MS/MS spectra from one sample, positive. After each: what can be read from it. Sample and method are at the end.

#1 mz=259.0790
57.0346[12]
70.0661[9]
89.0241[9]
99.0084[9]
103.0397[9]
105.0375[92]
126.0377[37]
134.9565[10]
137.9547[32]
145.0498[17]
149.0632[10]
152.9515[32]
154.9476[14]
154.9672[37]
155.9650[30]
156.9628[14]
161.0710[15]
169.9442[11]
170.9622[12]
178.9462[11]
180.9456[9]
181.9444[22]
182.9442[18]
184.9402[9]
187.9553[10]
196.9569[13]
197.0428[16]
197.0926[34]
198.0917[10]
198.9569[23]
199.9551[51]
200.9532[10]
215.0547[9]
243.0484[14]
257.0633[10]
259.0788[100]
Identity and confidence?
Fragments with one fitting formula: 103.0397 C4H7O3+, 89.0241 C3H5O3+. Observed at 1.7 min.

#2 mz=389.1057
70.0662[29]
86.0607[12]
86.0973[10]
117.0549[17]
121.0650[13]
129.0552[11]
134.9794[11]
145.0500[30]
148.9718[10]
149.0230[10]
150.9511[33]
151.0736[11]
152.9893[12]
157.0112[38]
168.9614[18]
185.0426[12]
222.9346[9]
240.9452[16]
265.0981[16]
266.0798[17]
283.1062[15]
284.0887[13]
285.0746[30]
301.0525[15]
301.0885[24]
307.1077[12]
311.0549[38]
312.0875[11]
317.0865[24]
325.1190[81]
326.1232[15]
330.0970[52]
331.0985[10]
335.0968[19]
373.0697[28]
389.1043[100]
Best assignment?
Fragments with one fitting formula: 129.0552 C6H9O3+, 121.0650 C8H9O+, 117.0549 C5H9O3+, 86.0973 C5H12N+, 86.0607 C4H8NO+. Observed at 1.7 min.

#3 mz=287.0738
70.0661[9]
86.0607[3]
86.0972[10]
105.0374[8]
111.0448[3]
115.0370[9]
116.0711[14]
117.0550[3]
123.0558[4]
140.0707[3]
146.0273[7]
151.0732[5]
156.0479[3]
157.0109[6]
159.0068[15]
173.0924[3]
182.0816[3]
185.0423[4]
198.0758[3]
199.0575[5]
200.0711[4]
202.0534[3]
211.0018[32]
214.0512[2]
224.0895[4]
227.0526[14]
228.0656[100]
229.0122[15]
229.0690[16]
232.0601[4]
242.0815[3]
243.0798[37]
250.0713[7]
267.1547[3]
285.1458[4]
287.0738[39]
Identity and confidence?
Tentative composition C10H16NaO8+. Another ion of the same compound would help confirm this. Much of the strong signal is not assigned to this ion. Observed at 1.7 min.

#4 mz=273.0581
57.0346[10] (C3H5O+)
70.0662[5]
76.0225[4]
84.0452[16]
85.0291[6] (C4H5O2+)
86.0608[8]
101.0241[6] (C4H5O3+)
103.0397[11] (C4H7O3+)
105.0375[50]
111.0057[17] (C3H4NaO3+)
116.0711[7]
117.0551[13] (C5H9O3+)
119.0529[48]
122.0278[4]
127.0872[5]
131.0164[5]
145.0497[26] (C6H9O4+)
151.0392[6] (C8H7O3+)
151.0728[18] (C7H12NaO2+)
152.0472[6] (C8H8O3+•)
157.0109[30] (C4H6NaO5+)
163.0789[10]
166.0847[5]
167.0316[8] (C6H8NaO4+)
185.0424[37] (C6H10NaO5+)
186.0756[6]
197.0927[12]
209.0421[15] (C8H10NaO5+)
211.0578[23] (C8H12NaO5+)
215.0819[11]
254.0995[5]
255.0474[46] (C9H12NaO7+)
256.0506[6]
256.0801[6]
257.0632[18]
273.0579[100] (C9H14NaO8+ precursor)
Which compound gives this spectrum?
Ion C9H14NaO8+, likely [M+Na]+ of C9H14O8; structure open. Confidence 0.93. Observed at 1.7 min.

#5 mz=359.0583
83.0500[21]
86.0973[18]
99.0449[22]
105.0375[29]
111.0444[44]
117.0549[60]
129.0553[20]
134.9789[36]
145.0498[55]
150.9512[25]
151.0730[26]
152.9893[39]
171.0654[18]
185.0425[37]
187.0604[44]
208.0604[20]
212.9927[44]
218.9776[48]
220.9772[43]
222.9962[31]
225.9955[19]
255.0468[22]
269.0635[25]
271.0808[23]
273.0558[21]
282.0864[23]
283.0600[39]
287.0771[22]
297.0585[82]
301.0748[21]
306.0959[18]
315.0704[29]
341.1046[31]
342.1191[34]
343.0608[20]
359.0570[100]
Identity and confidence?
Neutral losses: CO2 to 315.0704. Fragments with one fitting formula: 129.0553 C6H9O3+, 117.0549 C5H9O3+, 111.0444 C6H7O2+, 99.0449 C5H7O2+, 86.0973 C5H12N+, 83.0500 C5H7O+. Often a marker: 86.0973 (leucine or isoleucine immonium); isomers are possible. Observed at 1.7 min.

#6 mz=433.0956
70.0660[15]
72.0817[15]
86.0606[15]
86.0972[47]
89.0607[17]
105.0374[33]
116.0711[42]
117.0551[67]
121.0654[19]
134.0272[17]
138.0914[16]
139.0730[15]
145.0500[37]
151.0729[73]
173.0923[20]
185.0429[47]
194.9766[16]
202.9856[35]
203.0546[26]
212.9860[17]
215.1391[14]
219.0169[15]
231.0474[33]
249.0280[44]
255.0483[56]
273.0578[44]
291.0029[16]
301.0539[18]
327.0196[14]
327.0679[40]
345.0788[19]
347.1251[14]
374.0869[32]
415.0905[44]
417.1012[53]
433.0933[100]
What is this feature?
Neutral losses: C5H8O4 to 301.0539. Fragments with one fitting formula: 173.0923 C7H13N2O3+, 121.0654 C8H9O+, 117.0551 C5H9O3+, 116.0711 C5H10NO2+, 89.0607 C4H9O2+, 86.0972 C5H12N+, 86.0606 C4H8NO+, 70.0660 C4H8N+. Often a marker: 89.0607 (polyethylene glycol unit), 86.0972 (leucine or isoleucine immonium), 70.0660 (proline immonium); isomers are possible. Observed at 1.7 min.

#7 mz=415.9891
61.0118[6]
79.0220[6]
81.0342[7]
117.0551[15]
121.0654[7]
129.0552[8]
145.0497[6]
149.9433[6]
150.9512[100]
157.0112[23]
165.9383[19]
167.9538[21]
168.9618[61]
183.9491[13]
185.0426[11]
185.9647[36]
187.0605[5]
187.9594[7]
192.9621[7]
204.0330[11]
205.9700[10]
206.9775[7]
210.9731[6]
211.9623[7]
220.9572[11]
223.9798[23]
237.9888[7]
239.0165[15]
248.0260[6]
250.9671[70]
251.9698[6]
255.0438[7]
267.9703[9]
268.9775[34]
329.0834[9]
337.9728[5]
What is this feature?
Reads as inorganic or metal-containing ion. Confidence 0.80. Observed at 1.7 min.

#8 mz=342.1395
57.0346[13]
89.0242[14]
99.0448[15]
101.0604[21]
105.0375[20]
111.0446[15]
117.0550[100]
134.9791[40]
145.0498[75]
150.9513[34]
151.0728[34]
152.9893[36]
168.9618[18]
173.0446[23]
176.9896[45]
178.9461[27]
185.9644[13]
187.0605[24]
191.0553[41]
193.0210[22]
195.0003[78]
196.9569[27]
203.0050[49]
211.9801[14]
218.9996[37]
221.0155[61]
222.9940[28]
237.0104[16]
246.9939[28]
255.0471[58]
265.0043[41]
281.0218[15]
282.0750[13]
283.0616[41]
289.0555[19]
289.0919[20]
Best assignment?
Tentative composition C12H24NO10+. Observed at 1.7 min.

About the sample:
Organism or sample type: Fusarium fujikuroi
Acquired on: Q Exactive
Treatment: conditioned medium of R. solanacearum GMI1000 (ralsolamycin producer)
Material: culture extract
Medium: high-nitrogen ICI medium (60 mM NH4NO3)
Study: Fusarium
Repository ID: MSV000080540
